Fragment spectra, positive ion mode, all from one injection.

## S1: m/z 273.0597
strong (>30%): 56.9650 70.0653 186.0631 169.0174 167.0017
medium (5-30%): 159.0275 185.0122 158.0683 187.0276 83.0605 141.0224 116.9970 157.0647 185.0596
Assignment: Ion formula C10H10N4NaO4+; adduct and structure open. A better scan would help confirm this. Collision energy 60.

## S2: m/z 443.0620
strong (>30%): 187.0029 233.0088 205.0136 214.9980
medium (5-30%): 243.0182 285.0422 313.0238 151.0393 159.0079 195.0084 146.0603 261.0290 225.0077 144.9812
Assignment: Ion formula probably C21H15O11+. A better scan would help confirm this. Confidence 0.87. Collision energy 30.
Fragment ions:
  151.0393 = C8H7O3+

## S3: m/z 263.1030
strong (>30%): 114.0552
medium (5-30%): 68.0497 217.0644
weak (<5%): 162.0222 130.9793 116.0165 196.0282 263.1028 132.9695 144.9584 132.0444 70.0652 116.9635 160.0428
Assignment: C13H15N2O4+; most likely C13H14N2O4 as [M+H]+. No structure assigned. Confidence 0.83. Collision energy 30.
Fragment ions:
  68.0497 = C4H6N+
  114.0552 = C5H8NO2+
  263.1028 = C13H15N2O4+ precursor

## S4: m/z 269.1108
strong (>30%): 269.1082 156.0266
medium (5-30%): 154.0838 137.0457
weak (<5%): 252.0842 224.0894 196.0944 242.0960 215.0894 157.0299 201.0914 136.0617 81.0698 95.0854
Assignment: Neutral losses: NH3 to 252.0842, CH3NO to 224.0894. Low-mass fragments fit 137.0457 C5H5N4O+. Candidate ion formulas, none certain: C10H18N2NaO5+ (70% of fragment height). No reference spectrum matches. Collision energy 30.

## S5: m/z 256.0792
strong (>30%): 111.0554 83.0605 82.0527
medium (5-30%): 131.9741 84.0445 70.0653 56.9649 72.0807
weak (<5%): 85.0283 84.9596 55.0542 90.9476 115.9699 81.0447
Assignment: Ion formula probably C9H15NNaO6+. Another ion of the same compound would help confirm this. Some main peaks are unassigned, so the spectrum may be mixed. Collision energy 60.

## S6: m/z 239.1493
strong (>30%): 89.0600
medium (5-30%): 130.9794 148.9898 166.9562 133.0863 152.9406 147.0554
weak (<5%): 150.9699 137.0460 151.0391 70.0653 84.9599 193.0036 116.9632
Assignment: [M+H]+ of C10H22O6; a weak lead is pentaethylene glycol, OCCOCCOCCOCCOCCO or something close to it. Class: Organooxygen compounds. Confidence 0.64. Collision energy 30.
Fragment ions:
  89.0600 = C4H9O2+
  133.0863 = C6H13O3+
Possible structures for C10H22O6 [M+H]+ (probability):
  pentaethylene glycol, OCCOCCOCCOCCOCCO (0.43)
  other (0.57)

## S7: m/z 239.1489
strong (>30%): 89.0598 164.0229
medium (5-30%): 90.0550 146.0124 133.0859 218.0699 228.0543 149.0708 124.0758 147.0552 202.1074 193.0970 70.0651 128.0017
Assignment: C10H23O6+; most likely C10H22O6 as [M+H]+. No structure assigned. Confidence 0.89. Collision energy 30.
Fragment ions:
  89.0598 = C4H9O2+
  133.0859 = C6H13O3+
Possible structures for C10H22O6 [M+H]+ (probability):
  pentaethylene glycol, OCCOCCOCCOCCOCCO (0.41)
  other (0.59)

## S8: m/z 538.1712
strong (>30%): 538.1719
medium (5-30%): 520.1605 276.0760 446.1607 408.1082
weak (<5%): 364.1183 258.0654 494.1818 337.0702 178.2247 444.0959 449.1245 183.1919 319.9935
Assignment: Neutral losses: H2O to 520.1605, CO2 to 494.1818. No confident formula. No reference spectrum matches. Collision energy 20.

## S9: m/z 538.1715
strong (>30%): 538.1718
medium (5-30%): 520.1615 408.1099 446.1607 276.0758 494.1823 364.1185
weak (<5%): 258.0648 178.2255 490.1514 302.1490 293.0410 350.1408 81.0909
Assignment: Neutral losses: H2O to 520.1615, CO2 to 494.1823. No confident formula. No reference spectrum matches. Collision energy 20.

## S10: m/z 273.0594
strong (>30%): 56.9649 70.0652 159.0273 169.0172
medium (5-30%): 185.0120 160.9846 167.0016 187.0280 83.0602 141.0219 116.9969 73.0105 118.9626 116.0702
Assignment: Ion formula C10H10N4NaO4+; adduct and structure open. A better scan would help confirm this. Collision energy 60.

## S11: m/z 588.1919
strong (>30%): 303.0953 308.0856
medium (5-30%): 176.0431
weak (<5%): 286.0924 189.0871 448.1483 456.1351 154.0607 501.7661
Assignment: No confident formula. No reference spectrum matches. Collision energy 15.

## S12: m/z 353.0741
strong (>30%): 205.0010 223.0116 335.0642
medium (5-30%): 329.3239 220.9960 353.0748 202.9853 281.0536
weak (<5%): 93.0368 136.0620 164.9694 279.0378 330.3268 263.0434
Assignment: Neutral losses: H2O to 335.0642. Candidate ion formulas, none certain: C11H18N2O9P+ (74% of fragment height). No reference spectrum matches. Collision energy 20.

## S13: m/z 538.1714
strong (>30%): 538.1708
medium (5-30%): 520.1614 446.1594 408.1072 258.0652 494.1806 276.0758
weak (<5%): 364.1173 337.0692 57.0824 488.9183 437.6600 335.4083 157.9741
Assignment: Neutral losses: H2O to 520.1614, CO2 to 494.1806. No confident formula. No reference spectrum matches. Collision energy 20.

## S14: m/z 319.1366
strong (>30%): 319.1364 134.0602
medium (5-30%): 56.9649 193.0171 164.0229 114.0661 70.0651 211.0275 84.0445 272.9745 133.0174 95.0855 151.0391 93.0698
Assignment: Low-mass fragments fit 114.0661 C4H8N3O+, 95.0855 C7H11+, 93.0698 C7H9+, 84.0445 C4H6NO+, 70.0651 C4H8N+. No confident formula. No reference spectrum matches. Collision energy 50.

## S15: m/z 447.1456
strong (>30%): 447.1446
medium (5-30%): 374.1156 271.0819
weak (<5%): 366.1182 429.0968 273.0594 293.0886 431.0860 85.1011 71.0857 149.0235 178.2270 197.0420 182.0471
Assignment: Low-mass fragments fit 85.1011 C6H13+, 71.0857 C5H11+. No confident formula. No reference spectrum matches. Collision energy 15.

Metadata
Source given for the study: Homo sapiens
Dataset: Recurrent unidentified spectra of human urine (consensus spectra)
